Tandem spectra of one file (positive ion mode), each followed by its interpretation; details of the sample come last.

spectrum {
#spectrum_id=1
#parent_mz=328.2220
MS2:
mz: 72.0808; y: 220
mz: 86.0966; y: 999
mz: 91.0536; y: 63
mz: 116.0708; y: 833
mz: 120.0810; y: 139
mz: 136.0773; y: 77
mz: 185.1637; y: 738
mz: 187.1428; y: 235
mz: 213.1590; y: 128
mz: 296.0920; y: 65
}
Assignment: Tentatively Leu-Val-Pro, CC(C)CC(N)C(=O)NC(C(=O)N1CCCC1C(=O)O)C(C)C or a related isomer (C16H29N3O4, [M+H]+). Likely class: Carboxylic acids and derivatives. Confidence 0.52. Retention time: 120 s.
Fragment ions: 213.1590 = C11H21N2O2+; 187.1428 = C9H19N2O2+; 185.1637 = C10H21N2O+; 120.0810 = C8H10N+; 116.0708 = C5H10NO2+; 91.0536 = C7H7+; 86.0966 = C5H12N+; 72.0808 = C4H10N+
Possible structures for C16H29N3O4 [M+H]+ (probability): Ile-Val-Pro, CCC(C)C(N)C(=O)NC(C(=O)N1CCCC1C(=O)O)C(C)C 0.10; Val-Ile-Pro, CCC(C)C(NC(=O)C(N)C(C)C)C(=O)N1CCCC1C(=O)O 0.08; Leu-Val-Pro, CC(C)CC(N)C(=O)NC(C(=O)N1CCCC1C(=O)O)C(C)C 0.06; Val-Leu-Pro, CC(C)CC(NC(=O)C(N)C(C)C)C(=O)N1CCCC1C(=O)O 0.04; none of these 0.72

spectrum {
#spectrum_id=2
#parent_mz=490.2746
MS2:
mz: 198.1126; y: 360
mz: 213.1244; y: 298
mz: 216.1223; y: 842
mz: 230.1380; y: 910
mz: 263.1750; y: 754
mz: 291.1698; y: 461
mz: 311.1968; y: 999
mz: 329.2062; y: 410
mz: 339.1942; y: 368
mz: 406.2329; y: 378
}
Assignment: Ion C22H40N3O9+, likely [M+H]+ of C22H39N3O9; structure open. Confidence 0.88. Retention time: 123 s.
Fragment ions: 406.2329 = C21H32N3O5+ loss of CH8O4; 329.2062 = C16H29N2O5+; 263.1750 = C15H23N2O2+; 230.1380 = C11H20NO4+; 216.1223 = C10H18NO4+; 198.1126 = C10H16NO3+

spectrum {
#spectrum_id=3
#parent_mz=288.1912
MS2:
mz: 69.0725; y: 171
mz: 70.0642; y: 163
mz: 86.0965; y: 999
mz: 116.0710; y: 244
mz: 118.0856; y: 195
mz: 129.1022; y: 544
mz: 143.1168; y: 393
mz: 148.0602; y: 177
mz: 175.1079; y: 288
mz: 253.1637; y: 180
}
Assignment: Best ion formula, uncertain: C13H26N3O4+. Confidence 0.55. Retention time: 124 s.
Fragment ions: 175.1079 = C7H15N2O3+; 148.0602 = C5H10NO4+; 143.1168 = C7H15N2O+; 129.1022 = C6H13N2O+; 118.0856 = C5H12NO2+; 116.0710 = C5H10NO2+; 86.0965 = C5H12N+; 70.0642 = C4H8N+
Possible structures for C13H25N3O4 [M+H]+ (probability): Gly-Ile-Val, CCC(C)C(NC(=O)CN)C(=O)NC(C(=O)O)C(C)C 0.09; Ile-Gly-Val, CCC(C)C(N)C(=O)NCC(=O)NC(C(=O)O)C(C)C 0.07; Leu-Gly-Val, CC(C)CC(N)C(=O)NCC(=O)NC(C(=O)O)C(C)C 0.06; Gly-Leu-Val, CC(C)CC(NC(=O)CN)C(=O)NC(C(=O)O)C(C)C 0.04; CCCC(NC(=O)CNC(=O)C(N)CC(C)C)C(=O)O (in silico) 0.04; none of these 0.70

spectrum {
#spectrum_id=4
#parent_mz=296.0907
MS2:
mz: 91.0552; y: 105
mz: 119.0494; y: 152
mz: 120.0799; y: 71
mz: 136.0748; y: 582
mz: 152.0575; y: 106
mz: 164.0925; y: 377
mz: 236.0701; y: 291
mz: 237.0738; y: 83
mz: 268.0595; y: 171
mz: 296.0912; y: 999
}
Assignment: Reads as metal adduct ion. Confidence 0.54. Retention time: 127 s.

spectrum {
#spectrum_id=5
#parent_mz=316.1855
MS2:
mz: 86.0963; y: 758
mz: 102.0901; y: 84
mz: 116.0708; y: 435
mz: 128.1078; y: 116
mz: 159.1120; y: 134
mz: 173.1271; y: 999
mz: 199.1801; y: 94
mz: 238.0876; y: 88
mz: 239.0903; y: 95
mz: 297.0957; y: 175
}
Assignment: Ion C14H26N3O5+, likely [M+H]+ of C14H25N3O5; structure open. Confidence 0.85. Retention time: 128 s.
Fragment ions: 199.1801 = C11H23N2O+; 173.1271 = C8H17N2O2+; 159.1120 = C7H15N2O2+; 116.0708 = C5H10NO2+; 102.0901 = C5H12NO+; 86.0963 = C5H12N+
Possible structures for C14H25N3O5 [M+H]+ (probability): Ser-Leu-Pro, CC(C)CC(NC(=O)C(N)CO)C(=O)N1CCCC1C(=O)O 0.19; Leu-Ser-Pro, CC(C)CC(N)C(=O)NC(CO)C(=O)N1CCCC1C(=O)O 0.13; Ser-Ile-Pro, CCC(C)C(NC(=O)C(N)CO)C(=O)N1CCCC1C(=O)O 0.13; Thr-Val-Pro, CC(C)C(NC(=O)C(N)C(C)O)C(=O)N1CCCC1C(=O)O 0.10; Ile-Ser-Pro, CCC(C)C(N)C(=O)NC(CO)C(=O)N1CCCC1C(=O)O 0.06; none of these 0.39

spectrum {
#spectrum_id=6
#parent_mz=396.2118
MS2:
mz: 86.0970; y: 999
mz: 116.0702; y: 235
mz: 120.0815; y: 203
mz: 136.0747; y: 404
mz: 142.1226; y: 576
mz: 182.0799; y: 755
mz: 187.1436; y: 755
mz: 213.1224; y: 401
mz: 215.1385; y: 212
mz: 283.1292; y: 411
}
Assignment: Tentatively Ile-Thr-Tyr, CCC(C)C(N)C(=O)NC(C(=O)NC(Cc1ccc(O)cc1)C(=O)O)C(C)O or a related isomer (C19H29N3O6, [M+H]+). Likely class: Polypeptides. Confidence 0.51. Retention time: 130 s.
Fragment ions: 283.1292 = C13H19N2O5+; 215.1385 = C10H19N2O3+; 213.1224 = C10H17N2O3+; 187.1436 = C9H19N2O2+; 182.0799 = C9H12NO3+; 142.1226 = C8H16NO+; 136.0747 = C8H10NO+; 120.0815 = C8H10N+; 116.0702 = C5H10NO2+; 86.0970 = C5H12N+

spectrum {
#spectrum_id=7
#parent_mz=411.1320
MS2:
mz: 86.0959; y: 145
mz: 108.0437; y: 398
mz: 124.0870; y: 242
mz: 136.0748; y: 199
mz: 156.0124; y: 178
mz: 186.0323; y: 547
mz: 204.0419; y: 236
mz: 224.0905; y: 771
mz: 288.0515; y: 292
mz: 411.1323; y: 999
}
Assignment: Ion C17H23N4O6S+, likely [M+H]+ of C17H22N4O6S; structure open. Confidence 0.84. Retention time: 135 s.
Fragment ions: 411.1323 = C17H23N4O6S+ precursor; 288.0515 = C11H14NO6S+; 224.0905 = C11H14NO4+; 136.0748 = C8H10NO+; 124.0870 = C6H10N3+; 108.0437 = C6H6NO+; 86.0959 = C5H12N+
Possible structures for C17H22N4O6S [M+H]+ (probability): Cc1cc(C)nc(NS(=O)(=O)c2ccc(NC3OCC(O)C(O)C3O)cc2)n1 (in silico) 0.17; none of these 0.83

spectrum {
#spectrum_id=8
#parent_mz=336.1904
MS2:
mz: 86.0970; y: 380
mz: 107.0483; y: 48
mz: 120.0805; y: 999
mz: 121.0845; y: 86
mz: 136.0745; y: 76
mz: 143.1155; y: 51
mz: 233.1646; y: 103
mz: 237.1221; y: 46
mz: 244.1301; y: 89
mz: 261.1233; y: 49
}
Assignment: Tentatively Phe-Ile-Gly, CCC(C)C(NC(=O)C(N)Cc1ccccc1)C(=O)NCC(=O)O or a related isomer (C17H25N3O4, [M+H]+). Confidence 0.52. Retention time: 136 s.
Fragment ions: 261.1233 = C14H17N2O3+ loss of C3H9NO; 244.1301 = C10H18N3O4+ loss of C7H8; 237.1221 = C12H17N2O3+ loss of C5H9NO; 233.1646 = C14H21N2O+; 136.0745 = C8H10NO+; 120.0805 = C8H10N+; 107.0483 = C7H7O+; 86.0970 = C5H12N+
Possible structures for C17H25N3O4 [M+H]+ (probability): Phe-Leu-Gly, CC(C)CC(NC(=O)C(N)Cc1ccccc1)C(=O)NCC(=O)O 0.11; Phe-Ile-Gly, CCC(C)C(NC(=O)C(N)Cc1ccccc1)C(=O)NCC(=O)O 0.10; none of these 0.79

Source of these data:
Organism or sample type: Pseudomonas aeruginosa
Instrument: impact
Sample: time: 72 h; medium: Soothill artificial sputum medium; porcine gastric mucin % w/v: 0.5; setting: static 24-well plate, 37 C; strain: PAO1
Study: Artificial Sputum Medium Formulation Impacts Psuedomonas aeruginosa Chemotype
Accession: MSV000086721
